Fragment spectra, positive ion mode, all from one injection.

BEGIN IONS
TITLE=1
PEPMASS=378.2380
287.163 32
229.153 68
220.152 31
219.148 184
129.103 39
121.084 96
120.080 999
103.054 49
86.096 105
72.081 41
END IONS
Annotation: C20H32N3O4+; most likely C20H31N3O4 as [M+H]+. No structure assigned. Elutes at 264 s.
Structure candidates for C20H31N3O4 [M+H]+, most likely first: 0.05 Phe-Val-Ile, CCC(C)C(NC(=O)C(NC(=O)C(N)Cc1ccccc1)C(C)C)C(=O)O; 0.05 Phe-Leu-Val, CC(C)CC(NC(=O)C(N)Cc1ccccc1)C(=O)NC(C(=O)O)C(C)C; 0.04 Phe-Ile-Val, CCC(C)C(NC(=O)C(N)Cc1ccccc1)C(=O)NC(C(=O)O)C(C)C; 0.86 other

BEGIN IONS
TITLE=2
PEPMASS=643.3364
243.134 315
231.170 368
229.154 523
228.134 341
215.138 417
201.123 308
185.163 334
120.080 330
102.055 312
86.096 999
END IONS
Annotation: Low-mass fragments fit 120.080 C8H10N+, 102.055 C4H8NO2+, 86.096 C5H12N+. Elutes at 264 s.

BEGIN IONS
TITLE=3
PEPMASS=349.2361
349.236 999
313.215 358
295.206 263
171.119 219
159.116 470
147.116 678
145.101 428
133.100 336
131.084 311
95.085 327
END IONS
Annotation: Precursor loses 2 H2O to 313.215. Low-mass fragments fit 159.116 C12H15+, 147.116 C11H15+, 145.101 C11H13+, 133.100 C10H13+, 95.085 C7H11+. Elutes at 269 s.

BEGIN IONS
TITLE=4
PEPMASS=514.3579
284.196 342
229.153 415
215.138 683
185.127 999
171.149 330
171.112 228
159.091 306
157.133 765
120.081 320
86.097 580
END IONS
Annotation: C25H48N5O6+; most likely C25H47N5O6 as [M+H]+. No structure assigned. Elutes at 271 s.

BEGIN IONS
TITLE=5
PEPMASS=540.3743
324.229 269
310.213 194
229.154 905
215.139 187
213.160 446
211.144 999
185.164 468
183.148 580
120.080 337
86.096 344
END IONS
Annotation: C27H50N5O6+; most likely C27H49N5O6 as [M+H]+. No structure assigned. Elutes at 272 s.

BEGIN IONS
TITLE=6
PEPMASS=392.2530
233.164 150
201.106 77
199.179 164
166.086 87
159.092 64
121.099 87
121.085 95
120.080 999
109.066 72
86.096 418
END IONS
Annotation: Tentatively Phe-Leu-Ile, CCC(C)C(NC(=O)C(CC(C)C)NC(=O)C(N)Cc1ccccc1)C(=O)O or a related isomer (C21H33N3O4, [M+H]+). Class: Polypeptides. Elutes at 274 s.

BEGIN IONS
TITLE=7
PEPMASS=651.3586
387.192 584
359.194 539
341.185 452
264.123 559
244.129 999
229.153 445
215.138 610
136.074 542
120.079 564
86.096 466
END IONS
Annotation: C32H51N4O10+; most likely C32H50N4O10 as [M+H]+. No structure assigned. Class: Carboxylic acids and derivatives. This scan alone may not settle the call. Elutes at 275 s.
Structure candidates for C32H50N4O10 [M+H]+, most likely first: 0.14 CC(C)CC(NC(=O)C(Cc1ccccc1)NCC(=O)C(O)C(O)C(O)CO)C(=O)NC(CC(C)C)C(=O)N1CCCC1C(=O)O (in silico); 0.86 other

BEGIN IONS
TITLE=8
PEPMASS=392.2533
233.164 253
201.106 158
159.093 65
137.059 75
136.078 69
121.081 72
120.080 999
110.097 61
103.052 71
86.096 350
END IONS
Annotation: Tentatively Phe-Leu-Ile, CCC(C)C(NC(=O)C(CC(C)C)NC(=O)C(N)Cc1ccccc1)C(=O)O or a related isomer (C21H33N3O4, [M+H]+). Class: Polypeptides. Elutes at 276 s.

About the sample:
Source: Rattus norvegicus
Mass spectrometer: impact
Preparation in this study: Cecal contents weighed and extracted with added solvent in deep-well plate; C18 reversed-phase UHPLC, Bruker maXis Impact, positive mode LC-MS/MS.
Run details: method: C18 reversed-phase UHPLC, positive mode, Bruker maXis Impact; material: cecal content
Tags: GNPS, Metabolomics
MassIVE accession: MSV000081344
